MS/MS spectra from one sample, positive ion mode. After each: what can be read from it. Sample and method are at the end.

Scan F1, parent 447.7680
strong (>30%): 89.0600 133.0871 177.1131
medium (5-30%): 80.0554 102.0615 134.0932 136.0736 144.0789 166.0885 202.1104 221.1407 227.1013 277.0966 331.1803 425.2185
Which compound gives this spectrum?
Fragments with one fitting formula: 133.0871 C6H13O3+, 89.0600 C4H9O2+. Possible markers: 133.0871 (polyethylene glycol unit), 89.0600 (polyethylene glycol unit). No formula scored well. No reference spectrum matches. RT = 257 s

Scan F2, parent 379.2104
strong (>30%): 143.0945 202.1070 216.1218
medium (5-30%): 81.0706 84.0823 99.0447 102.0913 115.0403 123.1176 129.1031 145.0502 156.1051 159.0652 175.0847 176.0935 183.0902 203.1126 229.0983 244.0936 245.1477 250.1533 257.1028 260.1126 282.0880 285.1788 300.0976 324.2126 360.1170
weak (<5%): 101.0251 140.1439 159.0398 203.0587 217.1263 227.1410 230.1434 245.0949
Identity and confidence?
Fragments with one fitting formula: 145.0502 C6H9O4+, 129.1031 C6H13N2O+, 123.1176 C9H15+, 99.0447 C5H7O2+, 81.0706 C6H9+. No formula scored well. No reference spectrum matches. RT = 227 s

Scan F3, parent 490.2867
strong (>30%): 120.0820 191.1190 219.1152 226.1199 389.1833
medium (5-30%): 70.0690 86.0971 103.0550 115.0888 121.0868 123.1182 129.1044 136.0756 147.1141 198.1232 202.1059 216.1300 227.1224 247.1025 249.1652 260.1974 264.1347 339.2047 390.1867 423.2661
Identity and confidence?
Best ion formula, uncertain: C21H40N5O8+. The call may need more than this one scan. Estimated probability 0.54. RT = 249 s

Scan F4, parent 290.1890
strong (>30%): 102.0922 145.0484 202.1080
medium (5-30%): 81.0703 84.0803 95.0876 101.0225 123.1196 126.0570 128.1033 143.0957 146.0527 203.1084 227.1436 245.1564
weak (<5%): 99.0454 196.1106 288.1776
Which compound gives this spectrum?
Fragments with one fitting formula: 102.0922 C5H12NO+, 81.0703 C6H9+. No formula scored well. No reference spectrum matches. RT = 219 s

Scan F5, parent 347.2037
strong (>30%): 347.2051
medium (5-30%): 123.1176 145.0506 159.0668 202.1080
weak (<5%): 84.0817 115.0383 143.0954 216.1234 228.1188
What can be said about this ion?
Fragments with one fitting formula: 123.1176 C9H15+, 84.0817 C5H10N+. Possible markers: 84.0817 (lysine or pipecolate immonium). No formula scored well. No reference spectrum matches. RT = 224 s

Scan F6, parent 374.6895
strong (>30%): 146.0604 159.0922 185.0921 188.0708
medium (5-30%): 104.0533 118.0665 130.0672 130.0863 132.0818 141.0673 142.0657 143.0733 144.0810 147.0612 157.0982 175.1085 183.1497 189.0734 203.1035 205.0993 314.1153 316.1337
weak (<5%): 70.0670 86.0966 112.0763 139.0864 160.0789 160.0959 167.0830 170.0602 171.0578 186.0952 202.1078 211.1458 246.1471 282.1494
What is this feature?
Fragments with one fitting formula: 159.0922 C10H11N2+, 144.0810 C10H10N+, 142.0657 C10H8N+, 132.0818 C9H10N+. Possible markers: 159.0922 (tryptophan immonium). No formula scored well. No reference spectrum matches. RT = 264 s

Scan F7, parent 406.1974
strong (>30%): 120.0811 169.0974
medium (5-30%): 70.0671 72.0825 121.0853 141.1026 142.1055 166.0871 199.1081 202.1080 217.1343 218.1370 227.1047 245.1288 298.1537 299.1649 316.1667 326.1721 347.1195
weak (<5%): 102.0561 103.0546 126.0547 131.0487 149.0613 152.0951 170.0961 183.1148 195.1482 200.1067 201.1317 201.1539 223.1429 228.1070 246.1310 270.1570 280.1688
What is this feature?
A weak lead: LPC 8:0, C16H34NO7P, [M+Na]+. This ion alone may not settle the call. Estimated probability 0.57. RT = 270 s

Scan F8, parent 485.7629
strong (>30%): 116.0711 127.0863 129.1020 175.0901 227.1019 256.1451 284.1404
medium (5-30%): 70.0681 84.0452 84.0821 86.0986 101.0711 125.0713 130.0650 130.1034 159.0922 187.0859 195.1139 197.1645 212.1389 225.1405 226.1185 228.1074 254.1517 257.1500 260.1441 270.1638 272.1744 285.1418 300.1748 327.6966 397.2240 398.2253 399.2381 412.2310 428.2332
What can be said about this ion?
Fragments with one fitting formula: 159.0922 C10H11N2+, 125.0713 C6H9N2O+, 116.0711 C5H10NO2+, 101.0711 C4H9N2O+, 84.0452 C4H6NO+. Possible markers: 159.0922 (tryptophan immonium), 84.0452 (glutamate or glutamine fragment). No formula scored well. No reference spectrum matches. RT = 233 s

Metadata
Source given for the study: food metagenome
Mass spectrometer: maXis
Study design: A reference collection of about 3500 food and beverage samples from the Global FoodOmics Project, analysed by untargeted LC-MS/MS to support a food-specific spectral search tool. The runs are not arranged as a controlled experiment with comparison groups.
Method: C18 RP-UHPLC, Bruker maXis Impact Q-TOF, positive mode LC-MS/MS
Material: food and beverage
Extract: ethanol
Data set: Global Foodomics dataset 3500
Keywords: food
